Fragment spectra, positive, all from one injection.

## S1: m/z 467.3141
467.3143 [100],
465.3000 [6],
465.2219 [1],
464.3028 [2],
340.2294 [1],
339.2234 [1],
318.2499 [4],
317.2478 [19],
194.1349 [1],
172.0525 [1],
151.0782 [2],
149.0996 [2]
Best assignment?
Ion formula probably C28H44NaO4+. A better scan would help confirm this. Observed at 7.3 min.

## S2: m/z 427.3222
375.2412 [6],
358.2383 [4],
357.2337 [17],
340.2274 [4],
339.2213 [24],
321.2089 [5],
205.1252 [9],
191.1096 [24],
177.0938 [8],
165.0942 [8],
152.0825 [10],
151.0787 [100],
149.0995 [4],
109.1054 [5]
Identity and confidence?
Likely formula C28H42O3 ([M+H]+, ion C28H43O3+). Some main peaks are unassigned, so the spectrum may be mixed. Observed at 7.3 min.

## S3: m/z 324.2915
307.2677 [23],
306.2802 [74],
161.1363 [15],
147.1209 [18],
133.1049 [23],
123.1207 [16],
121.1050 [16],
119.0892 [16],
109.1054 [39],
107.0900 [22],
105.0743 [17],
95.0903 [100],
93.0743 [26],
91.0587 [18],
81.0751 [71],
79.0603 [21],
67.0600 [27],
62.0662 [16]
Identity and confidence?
The ion is C20H38NO2+. A better scan would help confirm this. Some main peaks are unassigned, so the spectrum may be mixed. Observed at 7.3 min.

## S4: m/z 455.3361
455.3363 [100] (C24H48NaO6+ precursor),
453.2552 [1],
364.3001 [1],
363.2896 [3],
255.2100 [1],
236.1573 [1],
231.0997 [1],
199.1384 [2],
167.1127 [1],
165.0953 [1],
161.1372 [1],
145.1066 [1],
135.1236 [1],
133.1049 [2],
115.0406 [18] (C5H7O3+),
109.1049 [1],
105.0741 [1],
95.0899 [1]
Which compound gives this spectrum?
Likely formula C24H48O6 ([M+Na]+, ion C24H48NaO6+). Likely class: Fatty Acyls. A better scan would help confirm this. Observed at 7.3 min.

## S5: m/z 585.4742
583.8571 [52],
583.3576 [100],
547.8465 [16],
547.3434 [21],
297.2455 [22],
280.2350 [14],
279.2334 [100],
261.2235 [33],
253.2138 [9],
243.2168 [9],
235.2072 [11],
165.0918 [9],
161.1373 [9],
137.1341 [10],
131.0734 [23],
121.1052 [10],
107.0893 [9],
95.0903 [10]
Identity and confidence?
Ion formula probably C34H65O7+. A better scan would help confirm this. Some main peaks are unassigned, so the spectrum may be mixed. Observed at 7.5 min.

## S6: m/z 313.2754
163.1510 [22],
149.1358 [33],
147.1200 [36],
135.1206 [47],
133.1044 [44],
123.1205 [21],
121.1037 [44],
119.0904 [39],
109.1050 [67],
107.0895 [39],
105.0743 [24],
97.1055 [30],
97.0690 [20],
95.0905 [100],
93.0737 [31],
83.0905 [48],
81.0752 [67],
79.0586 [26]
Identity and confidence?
Ion formula probably C19H37O3+. Some main peaks are unassigned, so the spectrum may be mixed. Observed at 7.7 min.

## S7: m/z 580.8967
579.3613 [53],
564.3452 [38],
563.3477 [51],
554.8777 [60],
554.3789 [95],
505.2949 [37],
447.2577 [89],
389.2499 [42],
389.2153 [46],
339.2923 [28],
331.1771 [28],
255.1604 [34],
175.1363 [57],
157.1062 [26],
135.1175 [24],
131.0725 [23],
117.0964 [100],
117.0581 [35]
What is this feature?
No formula scored well. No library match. Observed at 7.9 min.

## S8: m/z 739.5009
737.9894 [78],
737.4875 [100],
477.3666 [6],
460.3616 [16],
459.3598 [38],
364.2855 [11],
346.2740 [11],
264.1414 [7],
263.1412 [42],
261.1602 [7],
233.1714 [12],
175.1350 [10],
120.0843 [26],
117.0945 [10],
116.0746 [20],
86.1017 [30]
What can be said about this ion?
Ion formula probably C42H67N4O7+. A better scan would help confirm this. Observed at 7.9 min.

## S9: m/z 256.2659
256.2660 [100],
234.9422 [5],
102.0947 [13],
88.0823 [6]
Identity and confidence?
Ion formula probably C16H34NO+. A better scan would help confirm this. Observed at 7.9 min.

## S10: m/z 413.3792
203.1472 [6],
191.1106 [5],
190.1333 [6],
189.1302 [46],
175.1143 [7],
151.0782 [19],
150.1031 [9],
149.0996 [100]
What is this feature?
Ion formula probably C29H49O+. A better scan would help confirm this. Some main peaks are unassigned, so the spectrum may be mixed. Observed at 8.0 min.

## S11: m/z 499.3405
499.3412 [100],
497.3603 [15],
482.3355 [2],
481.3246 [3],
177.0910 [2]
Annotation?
Ion formula probably C29H48NaO5+. A better scan would help confirm this. Observed at 8.1 min.

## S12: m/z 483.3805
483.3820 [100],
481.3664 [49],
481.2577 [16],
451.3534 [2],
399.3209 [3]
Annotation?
Ion formula probably C30H52NaO3+. A better scan would help confirm this. Observed at 8.1 min.

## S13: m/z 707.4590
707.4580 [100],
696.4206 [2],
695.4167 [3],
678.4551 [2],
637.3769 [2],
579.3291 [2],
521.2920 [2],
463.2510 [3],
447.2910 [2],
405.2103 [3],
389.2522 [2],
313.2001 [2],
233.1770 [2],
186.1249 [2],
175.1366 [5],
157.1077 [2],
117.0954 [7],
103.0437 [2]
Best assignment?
Ion formula probably C34H68NaO13+. A better scan would help confirm this. Observed at 8.2 min.

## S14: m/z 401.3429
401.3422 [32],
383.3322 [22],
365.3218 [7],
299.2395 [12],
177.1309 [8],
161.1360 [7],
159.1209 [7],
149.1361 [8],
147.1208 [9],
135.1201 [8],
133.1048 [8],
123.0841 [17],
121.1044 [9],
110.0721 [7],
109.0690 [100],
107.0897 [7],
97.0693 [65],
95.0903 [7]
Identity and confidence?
Likely formula C27H44O2 ([M+H]+, ion C27H45O2+). Some main peaks are unassigned, so the spectrum may be mixed. Observed at 8.2 min.

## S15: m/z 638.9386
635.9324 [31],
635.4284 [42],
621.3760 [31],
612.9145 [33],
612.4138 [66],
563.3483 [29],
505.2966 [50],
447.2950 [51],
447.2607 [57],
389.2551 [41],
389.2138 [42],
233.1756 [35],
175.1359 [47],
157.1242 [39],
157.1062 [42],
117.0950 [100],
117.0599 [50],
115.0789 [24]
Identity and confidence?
No formula scored well. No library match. Observed at 8.3 min.

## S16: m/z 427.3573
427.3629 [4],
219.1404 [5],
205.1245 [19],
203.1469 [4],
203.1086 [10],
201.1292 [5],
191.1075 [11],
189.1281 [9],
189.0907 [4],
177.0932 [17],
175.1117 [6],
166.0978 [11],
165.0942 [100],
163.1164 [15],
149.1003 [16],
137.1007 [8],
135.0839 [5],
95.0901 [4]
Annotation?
The ion is C29H47O2+. A better scan would help confirm this. Some main peaks are unassigned, so the spectrum may be mixed. Observed at 8.3 min.

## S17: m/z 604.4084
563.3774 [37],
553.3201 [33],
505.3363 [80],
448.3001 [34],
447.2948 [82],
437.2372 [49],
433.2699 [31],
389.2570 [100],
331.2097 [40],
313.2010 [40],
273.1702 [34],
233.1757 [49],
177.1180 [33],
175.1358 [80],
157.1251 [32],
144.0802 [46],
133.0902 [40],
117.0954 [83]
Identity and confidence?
Ion formula probably C28H62NO10S+. This spectrum alone may not be enough to confirm it. Observed at 8.6 min.

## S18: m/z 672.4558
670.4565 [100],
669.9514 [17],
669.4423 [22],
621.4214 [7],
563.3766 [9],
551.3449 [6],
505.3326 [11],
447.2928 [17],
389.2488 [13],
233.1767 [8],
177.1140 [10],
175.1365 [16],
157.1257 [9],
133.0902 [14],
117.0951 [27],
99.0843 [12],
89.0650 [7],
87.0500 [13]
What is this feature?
Ion formula probably C32H66NO13+. This spectrum alone may not be enough to confirm it. Some main peaks are unassigned, so the spectrum may be mixed. Observed at 8.9 min.

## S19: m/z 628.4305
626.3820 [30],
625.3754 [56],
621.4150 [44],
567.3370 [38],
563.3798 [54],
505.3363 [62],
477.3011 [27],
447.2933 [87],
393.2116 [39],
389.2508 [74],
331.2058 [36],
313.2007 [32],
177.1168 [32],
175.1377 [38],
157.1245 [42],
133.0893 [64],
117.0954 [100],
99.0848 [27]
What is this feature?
Reads as siloxane background ion. A better scan would help confirm this. Observed at 9.0 min.

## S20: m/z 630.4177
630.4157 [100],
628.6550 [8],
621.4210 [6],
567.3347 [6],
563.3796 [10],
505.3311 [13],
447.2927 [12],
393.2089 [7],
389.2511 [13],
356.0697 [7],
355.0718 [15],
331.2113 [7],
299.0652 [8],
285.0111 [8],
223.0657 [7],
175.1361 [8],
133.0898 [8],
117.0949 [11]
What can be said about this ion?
Reads as siloxane background ion. A better scan would help confirm this. Observed at 9.0 min.

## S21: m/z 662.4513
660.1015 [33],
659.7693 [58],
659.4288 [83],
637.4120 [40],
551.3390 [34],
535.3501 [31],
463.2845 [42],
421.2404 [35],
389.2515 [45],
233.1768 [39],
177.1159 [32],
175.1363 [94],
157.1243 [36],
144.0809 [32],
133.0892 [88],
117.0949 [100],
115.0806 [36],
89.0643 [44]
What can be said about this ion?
Ion formula probably C34H64NO11+. This spectrum alone may not be enough to confirm it. Observed at 9.1 min.

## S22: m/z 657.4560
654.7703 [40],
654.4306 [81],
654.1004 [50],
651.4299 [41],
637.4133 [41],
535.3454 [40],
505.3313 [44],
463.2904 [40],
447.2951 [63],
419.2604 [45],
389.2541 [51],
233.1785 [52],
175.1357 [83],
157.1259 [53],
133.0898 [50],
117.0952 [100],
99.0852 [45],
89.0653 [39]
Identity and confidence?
Ion formula probably C34H66NaO10+. This spectrum alone may not be enough to confirm it. Some main peaks are unassigned, so the spectrum may be mixed. Observed at 9.6 min.

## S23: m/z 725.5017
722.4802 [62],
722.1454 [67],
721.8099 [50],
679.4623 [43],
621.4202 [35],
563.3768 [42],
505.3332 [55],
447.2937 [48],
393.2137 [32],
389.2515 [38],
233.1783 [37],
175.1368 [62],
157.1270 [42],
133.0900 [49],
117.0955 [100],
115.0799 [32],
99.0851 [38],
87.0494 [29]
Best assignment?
Losses from the precursor: C2H6O to 679.4623. No formula scored well. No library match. Observed at 9.9 min.

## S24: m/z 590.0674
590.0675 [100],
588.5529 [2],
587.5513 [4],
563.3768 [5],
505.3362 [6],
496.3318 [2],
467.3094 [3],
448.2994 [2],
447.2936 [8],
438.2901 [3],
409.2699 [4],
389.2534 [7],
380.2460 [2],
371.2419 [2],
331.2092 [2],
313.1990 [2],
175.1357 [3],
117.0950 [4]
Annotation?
Reads as inorganic or metal-containing ion. A better scan would help confirm this. Observed at 10.1 min.

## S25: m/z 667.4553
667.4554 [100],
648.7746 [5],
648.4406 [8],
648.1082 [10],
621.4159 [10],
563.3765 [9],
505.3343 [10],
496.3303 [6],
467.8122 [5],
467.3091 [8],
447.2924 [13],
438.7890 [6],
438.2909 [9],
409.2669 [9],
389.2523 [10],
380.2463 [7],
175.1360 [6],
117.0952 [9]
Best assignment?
Losses from the precursor: C2H6O to 621.4159. No formula scored well. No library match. Observed at 10.8 min.

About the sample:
Species: Mus musculus
Instrument: impact
Preparation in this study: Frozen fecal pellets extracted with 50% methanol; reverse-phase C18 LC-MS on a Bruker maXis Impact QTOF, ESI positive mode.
Sample metadata: infection phase: post; latitude and longitude as deposited: 32.84 N, 117.26 W; health: healthy; time: day 10 post-infection; treatment: uninfected control; method: LC-MS C18 positive ESI, maXis Impact; extract: 50% methanol; material: feces
